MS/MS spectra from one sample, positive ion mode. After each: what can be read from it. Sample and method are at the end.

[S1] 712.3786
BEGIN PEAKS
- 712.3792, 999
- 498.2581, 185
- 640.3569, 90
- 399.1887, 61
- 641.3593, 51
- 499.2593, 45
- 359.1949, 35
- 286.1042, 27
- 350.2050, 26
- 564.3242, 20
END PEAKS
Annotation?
Ion C36H55N3NaO10+, likely [M+Na]+ of C36H55N3O10; structure open. RT = 317 s.
Peak assignments: m/z 712.3792 precursor; m/z 641.3593 C35H54NaO9+ (CHN3O lost)

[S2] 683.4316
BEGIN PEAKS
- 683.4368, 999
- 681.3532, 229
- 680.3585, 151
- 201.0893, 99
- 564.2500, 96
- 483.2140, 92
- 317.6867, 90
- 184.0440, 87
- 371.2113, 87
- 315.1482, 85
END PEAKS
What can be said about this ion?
Ion formula probably C35H64NaO11+. This ion alone may not settle the call. RT = 359 s

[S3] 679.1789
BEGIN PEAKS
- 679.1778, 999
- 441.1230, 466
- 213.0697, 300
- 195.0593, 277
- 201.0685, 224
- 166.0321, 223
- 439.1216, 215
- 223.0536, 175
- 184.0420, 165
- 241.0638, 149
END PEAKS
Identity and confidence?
[M+H]+ of C28H40Cl2N4O7S2, probably CC(C)C1NC(=O)CNC(=O)C2CSC(=N2)C(C(C)(C)O)OC(=O)C(C)(C)C(CCCC(C)(Cl)Cl)OC(=O)c2csc1n2. RT = 217 s.
Peak assignments: m/z 679.1778 precursor; m/z 166.0321 C8H8NOS+
Chance of each structure for C28H40Cl2N4O7S2 [M+H]+: CC(C)C1NC(=O)CNC(=O)C2CSC(=N2)C(C(C)(C)O)OC(=O)C(C)(C)C(CCCC(C)(Cl)Cl)OC(=O)c2csc1n2: 0.79; none of these: 0.21

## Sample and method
Species: Cyanobacteria
Acquired on: maXis
Preparation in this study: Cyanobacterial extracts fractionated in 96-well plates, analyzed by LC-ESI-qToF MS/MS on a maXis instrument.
Method: LC-ESI-qToF MS/MS, maXis
Study: Cyanobacteria
Repository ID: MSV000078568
